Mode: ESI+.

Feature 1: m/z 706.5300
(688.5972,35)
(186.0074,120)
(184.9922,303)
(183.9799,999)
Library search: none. Ranked ion formulas (unconfirmed): C38H78NO6P2+ 0.36. Observed at 46.4 min.

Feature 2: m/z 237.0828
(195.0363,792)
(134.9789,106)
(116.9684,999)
Probably not a sample metabolite as such: calcium adduct ion, CaC8H21O3S+. (p = 0.93). Observed at 47.1 min.

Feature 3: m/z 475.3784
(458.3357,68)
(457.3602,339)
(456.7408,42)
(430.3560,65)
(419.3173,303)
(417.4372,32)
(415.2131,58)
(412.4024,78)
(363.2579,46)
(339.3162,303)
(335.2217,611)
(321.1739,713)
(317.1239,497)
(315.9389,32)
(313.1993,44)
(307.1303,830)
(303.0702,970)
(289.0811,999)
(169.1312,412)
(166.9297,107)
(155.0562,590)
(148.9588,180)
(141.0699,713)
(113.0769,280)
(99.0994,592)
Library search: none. No confident formula. Neutral losses: C4H8 to 419.3173. By mass alone: 141.0699 C11H9+. Observed at 48.0 min.

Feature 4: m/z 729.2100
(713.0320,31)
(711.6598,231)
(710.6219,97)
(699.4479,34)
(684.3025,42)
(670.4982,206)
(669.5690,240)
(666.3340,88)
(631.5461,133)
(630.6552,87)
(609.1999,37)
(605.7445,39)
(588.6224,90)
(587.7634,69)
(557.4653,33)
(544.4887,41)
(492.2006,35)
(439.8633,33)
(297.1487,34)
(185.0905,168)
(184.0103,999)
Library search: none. No confident formula. Observed at 48.4 min.

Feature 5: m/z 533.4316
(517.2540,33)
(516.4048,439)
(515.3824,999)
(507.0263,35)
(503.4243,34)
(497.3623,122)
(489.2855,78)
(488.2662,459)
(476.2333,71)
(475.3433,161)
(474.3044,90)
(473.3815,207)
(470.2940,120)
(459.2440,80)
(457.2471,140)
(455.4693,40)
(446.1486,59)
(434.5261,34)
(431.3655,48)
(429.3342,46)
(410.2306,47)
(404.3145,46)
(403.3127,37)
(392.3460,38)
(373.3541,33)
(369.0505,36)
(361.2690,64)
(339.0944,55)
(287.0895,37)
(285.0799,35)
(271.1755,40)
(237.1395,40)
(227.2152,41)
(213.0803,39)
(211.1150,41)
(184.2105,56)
Best ion formula, uncertain: C32H57N2O4+. Some main peaks are unassigned, so the spectrum may be mixed. Observed at 49.0 min.

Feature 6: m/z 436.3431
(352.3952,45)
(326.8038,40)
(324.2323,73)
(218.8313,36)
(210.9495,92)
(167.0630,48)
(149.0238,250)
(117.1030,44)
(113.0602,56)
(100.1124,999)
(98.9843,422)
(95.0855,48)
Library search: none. No confident formula. By mass alone: 113.0602 C6H9O2+, 100.1124 C6H14N+. Observed at 49.3 min.

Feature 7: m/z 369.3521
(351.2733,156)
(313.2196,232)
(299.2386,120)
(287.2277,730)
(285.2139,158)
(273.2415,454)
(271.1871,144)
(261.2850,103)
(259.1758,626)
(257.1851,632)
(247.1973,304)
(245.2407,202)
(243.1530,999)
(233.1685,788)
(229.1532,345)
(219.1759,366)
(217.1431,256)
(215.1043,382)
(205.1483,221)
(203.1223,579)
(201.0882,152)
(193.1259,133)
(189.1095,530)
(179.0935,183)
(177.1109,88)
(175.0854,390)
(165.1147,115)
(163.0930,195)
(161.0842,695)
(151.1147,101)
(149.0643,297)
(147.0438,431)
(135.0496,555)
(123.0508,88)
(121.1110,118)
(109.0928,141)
Composition C27H45+; not identified further. A better scan would help confirm this. Some main peaks are unassigned, so the spectrum may be mixed. Observed at 49.6 min.

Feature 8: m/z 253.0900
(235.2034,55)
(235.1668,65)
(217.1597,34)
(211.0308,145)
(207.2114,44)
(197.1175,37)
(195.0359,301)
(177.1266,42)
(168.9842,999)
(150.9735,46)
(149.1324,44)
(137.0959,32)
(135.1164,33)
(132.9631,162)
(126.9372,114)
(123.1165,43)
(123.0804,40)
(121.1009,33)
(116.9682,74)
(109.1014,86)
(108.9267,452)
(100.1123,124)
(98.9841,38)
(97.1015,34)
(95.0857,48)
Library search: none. No confident formula. By mass alone: 109.1014 C8H13+. Observed at 50.1 min.

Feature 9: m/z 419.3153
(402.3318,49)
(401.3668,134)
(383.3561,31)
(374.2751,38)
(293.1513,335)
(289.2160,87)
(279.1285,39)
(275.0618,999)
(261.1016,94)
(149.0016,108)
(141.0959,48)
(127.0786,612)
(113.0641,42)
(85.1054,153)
Best ion formula, uncertain: C26H43O4+. A better scan would help confirm this. Some main peaks are unassigned, so the spectrum may be mixed. Observed at 53.4 min.

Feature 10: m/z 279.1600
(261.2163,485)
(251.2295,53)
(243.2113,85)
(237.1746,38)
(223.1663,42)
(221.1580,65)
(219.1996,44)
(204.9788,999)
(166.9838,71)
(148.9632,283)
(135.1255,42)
Best ion formula, uncertain: C16H23O4+. A better scan would help confirm this. Some main peaks are unassigned, so the spectrum may be mixed. Observed at 53.6 min.

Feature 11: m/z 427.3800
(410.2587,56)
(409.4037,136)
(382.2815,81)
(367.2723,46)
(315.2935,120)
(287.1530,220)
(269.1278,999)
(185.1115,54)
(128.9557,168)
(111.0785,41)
Composition C26H51O4+; not identified further. A better scan would help confirm this. Some main peaks are unassigned, so the spectrum may be mixed. Observed at 53.7 min.

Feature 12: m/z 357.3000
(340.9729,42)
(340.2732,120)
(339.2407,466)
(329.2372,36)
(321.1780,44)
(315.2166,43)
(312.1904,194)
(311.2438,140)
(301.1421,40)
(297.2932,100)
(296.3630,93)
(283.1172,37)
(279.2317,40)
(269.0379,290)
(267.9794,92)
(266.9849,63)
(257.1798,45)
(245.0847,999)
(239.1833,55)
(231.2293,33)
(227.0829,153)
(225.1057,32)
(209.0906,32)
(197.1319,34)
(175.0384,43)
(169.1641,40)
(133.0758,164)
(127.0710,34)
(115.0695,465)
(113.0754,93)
Best ion formula, uncertain: C21H41O4+. A better scan would help confirm this. Some main peaks are unassigned, so the spectrum may be mixed. Observed at 53.9 min.

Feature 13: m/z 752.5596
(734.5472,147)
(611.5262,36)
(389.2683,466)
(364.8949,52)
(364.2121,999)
Best ion formula, uncertain: C43H79NO7P+. Observed at 56.7 min.

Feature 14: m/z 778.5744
(760.6051,214)
(637.6028,270)
(418.2924,152)
(393.2366,72)
(392.2859,999)
(390.2820,309)
(389.3176,110) C22H46O3P+
(387.3045,407)
(364.2885,50)
Best ion formula, uncertain: C45H81NO7P+. A better scan would help confirm this. (p = 0.71). Observed at 57.8 min.

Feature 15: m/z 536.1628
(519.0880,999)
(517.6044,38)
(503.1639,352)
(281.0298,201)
Likely siloxane background ion. A better scan would help confirm this. (p = 0.93). Observed at 57.9 min.

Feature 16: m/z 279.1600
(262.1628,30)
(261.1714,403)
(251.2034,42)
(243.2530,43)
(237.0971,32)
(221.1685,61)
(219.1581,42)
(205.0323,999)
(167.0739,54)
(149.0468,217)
Composition C16H23O4+; not identified further. A better scan would help confirm this. Some main peaks are unassigned, so the spectrum may be mixed. Observed at 57.9 min.

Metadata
Organism or sample type: Mus musculus
Instrument: LTQ Orbitrap Velos
Time: 1 days
Material: lung
Method: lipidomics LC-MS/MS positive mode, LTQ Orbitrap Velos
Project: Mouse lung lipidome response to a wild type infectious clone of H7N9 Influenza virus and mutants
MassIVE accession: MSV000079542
